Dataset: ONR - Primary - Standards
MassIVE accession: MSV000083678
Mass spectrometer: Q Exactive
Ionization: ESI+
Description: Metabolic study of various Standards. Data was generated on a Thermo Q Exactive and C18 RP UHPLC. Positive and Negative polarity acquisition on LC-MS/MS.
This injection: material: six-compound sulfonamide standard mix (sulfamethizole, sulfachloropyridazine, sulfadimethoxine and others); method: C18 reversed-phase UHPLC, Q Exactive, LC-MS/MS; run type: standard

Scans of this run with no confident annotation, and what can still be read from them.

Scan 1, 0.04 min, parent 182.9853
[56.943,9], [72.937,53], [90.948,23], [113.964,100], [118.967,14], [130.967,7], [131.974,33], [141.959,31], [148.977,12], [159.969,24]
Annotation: Likely inorganic or metal-containing ion.

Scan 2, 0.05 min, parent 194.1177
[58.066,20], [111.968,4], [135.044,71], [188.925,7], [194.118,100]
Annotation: Mass differences fit C3H9N to 135.044. Tentatively (4-carboxyphenyl)methyl-trimethylazanium, C[N+](C)(C)Cc1ccc(C(=O)O)cc1 or a related isomer (C11H16NO2, [M]+).
Ranked candidates for C11H16NO2 [M]+: (4-carboxyphenyl)methyl-trimethylazanium, C[N+](C)(C)Cc1ccc(C(=O)O)cc1 0.35; (3-carboxyphenyl)methyl-trimethylazanium, C[N+](C)(C)Cc1cccc(C(=O)O)c1 0.06; not listed 0.59

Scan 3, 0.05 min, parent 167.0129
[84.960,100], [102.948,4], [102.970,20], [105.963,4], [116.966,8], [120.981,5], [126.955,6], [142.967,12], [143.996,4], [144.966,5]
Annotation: Likely inorganic or metal-containing ion.

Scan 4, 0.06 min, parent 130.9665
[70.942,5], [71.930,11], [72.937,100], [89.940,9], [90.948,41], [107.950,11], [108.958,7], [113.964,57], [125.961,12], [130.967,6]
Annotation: Likely inorganic or metal-containing ion.

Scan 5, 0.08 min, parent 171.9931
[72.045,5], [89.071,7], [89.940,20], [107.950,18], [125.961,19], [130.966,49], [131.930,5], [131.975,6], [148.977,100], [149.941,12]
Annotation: Likely inorganic or metal-containing ion.

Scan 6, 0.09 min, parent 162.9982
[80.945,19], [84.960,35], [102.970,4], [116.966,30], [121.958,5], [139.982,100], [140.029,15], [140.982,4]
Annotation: Likely inorganic or metal-containing ion.

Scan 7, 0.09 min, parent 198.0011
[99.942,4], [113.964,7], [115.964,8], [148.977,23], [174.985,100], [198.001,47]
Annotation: Likely inorganic or metal-containing ion.

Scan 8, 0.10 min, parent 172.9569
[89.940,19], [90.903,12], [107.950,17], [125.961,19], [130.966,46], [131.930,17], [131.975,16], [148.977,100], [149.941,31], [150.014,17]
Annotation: Likely inorganic or metal-containing ion.
